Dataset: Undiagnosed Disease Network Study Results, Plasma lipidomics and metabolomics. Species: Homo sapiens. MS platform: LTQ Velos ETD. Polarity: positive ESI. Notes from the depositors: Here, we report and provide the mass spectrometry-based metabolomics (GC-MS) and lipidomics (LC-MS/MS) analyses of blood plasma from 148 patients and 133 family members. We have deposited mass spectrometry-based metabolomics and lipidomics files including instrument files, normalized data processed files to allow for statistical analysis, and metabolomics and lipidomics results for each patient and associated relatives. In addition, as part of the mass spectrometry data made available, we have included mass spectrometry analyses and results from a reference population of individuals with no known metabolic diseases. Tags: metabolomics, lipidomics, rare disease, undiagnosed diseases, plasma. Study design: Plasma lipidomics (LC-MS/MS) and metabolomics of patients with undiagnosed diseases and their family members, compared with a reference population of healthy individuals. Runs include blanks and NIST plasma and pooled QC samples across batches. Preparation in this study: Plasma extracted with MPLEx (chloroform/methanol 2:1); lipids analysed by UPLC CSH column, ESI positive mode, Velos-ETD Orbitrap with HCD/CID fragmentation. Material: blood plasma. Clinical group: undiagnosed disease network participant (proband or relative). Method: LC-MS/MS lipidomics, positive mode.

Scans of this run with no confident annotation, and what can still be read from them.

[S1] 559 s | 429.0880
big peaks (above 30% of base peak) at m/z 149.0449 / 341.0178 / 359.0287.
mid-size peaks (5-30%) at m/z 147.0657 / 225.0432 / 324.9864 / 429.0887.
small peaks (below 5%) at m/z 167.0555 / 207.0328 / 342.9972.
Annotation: Likely siloxane background ion. (p = 0.95)

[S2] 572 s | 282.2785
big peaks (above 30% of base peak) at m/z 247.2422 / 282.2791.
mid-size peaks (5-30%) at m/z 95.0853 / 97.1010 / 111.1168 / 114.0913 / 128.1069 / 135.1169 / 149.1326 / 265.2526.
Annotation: A weak lead: FA 18:1 amide, C18H35NO, [M+H]+. (p = 0.50).
Peaks: m/z 282.2791 C18H36NO+ precursor; m/z 265.2526 C18H33O+; m/z 247.2422 C18H31+; m/z 149.1326 C11H17+; m/z 135.1169 C10H15+; m/z 128.1069 C7H14NO+; m/z 114.0913 C6H12NO+; m/z 111.1168 C8H15+; m/z 97.1010 C7H13+; m/z 95.0853 C7H11+

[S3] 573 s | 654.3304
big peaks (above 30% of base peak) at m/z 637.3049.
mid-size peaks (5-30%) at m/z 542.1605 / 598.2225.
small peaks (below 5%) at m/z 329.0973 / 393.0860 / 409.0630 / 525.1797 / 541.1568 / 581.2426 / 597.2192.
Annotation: Ion formula probably C33H54NO8P2+. The call may need more than this one scan. (p = 0.69).
Chance of each structure for C33H50O8P2 [M+NH4]+: CC(C)(C)c1ccc(OP2(=O)OCC3(CO2)COP(=O)(Oc2ccc(C(C)(C)C)cc2C(C)(C)C)OC3)c(C(C)(C)C)c1, p=34%; other, p=66%
Peaks: m/z 637.3049 C33H51O8P2+; m/z 393.0860 C15H23O8P2+

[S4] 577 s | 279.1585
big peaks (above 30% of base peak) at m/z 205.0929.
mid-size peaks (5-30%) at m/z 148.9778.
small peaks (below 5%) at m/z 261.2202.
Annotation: Ion formula probably C16H23O4+. Some main peaks are unassigned, so the spectrum may be mixed.

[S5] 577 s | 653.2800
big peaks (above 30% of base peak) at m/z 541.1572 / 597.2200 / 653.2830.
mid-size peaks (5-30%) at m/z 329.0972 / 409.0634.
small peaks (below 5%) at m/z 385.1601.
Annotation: Mass differences fit C4H8 to 597.2200. Ranked ion formulas (unconfirmed): C29H49O14S+ (score 0.09, explains 89%). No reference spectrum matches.

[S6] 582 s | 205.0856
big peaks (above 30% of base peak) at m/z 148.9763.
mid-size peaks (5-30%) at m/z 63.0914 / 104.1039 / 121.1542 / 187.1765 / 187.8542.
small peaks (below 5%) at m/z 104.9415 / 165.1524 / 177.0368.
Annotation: Ion formula probably C12H13O3+. A better scan would help confirm this. Some main peaks are unassigned, so the spectrum may be mixed.

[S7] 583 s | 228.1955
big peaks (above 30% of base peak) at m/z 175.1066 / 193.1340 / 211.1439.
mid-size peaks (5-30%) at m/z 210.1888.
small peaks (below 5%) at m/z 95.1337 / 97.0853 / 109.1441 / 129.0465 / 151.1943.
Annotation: Ion formula C13H26NO2+; adduct and structure open. A better scan would help confirm this. Some main peaks are unassigned, so the spectrum may be mixed.

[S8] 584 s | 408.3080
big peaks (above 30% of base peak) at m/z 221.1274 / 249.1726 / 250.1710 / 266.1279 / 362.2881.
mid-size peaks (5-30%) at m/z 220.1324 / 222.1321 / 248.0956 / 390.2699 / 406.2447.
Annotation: Ion formula probably C22H43NNaO4+. This ion alone may not settle the call. Some main peaks are unassigned, so the spectrum may be mixed.

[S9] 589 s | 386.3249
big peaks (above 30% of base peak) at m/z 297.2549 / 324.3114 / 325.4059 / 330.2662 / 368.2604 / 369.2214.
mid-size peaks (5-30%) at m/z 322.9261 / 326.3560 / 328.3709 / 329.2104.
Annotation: Ion formula probably C22H44NO4+. A better scan would help confirm this.

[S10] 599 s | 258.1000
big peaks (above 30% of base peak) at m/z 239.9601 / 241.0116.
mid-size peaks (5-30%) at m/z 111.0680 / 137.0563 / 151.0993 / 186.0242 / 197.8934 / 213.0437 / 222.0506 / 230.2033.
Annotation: Mass differences fit C2H7N to 213.0437. No formula scored well. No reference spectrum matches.

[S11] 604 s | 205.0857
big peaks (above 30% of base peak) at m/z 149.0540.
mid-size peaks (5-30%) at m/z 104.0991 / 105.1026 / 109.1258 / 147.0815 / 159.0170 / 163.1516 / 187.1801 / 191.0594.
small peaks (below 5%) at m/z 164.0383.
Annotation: Ion formula probably C12H13O3+. A better scan would help confirm this. Some main peaks are unassigned, so the spectrum may be mixed.

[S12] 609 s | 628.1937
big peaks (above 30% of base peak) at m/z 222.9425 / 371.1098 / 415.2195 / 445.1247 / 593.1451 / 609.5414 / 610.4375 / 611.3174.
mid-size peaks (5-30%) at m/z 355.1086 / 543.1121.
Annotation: Likely siloxane background ion. A better scan would help confirm this. (p = 0.93)

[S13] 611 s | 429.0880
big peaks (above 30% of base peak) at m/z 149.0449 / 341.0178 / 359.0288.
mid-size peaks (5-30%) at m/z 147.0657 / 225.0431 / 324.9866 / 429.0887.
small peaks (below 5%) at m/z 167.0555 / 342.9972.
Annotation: Likely siloxane background ion. (p = 0.95)

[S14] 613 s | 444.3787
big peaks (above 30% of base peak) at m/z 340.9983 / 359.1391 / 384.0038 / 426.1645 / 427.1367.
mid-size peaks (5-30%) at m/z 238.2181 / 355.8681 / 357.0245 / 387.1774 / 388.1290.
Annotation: Likely siloxane background ion. A better scan would help confirm this. (p = 0.93)

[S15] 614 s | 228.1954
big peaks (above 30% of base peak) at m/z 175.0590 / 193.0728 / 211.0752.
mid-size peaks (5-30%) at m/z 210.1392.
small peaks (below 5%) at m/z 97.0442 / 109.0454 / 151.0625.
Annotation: Ion formula probably C13H26NO2+. A better scan would help confirm this. Some main peaks are unassigned, so the spectrum may be mixed.
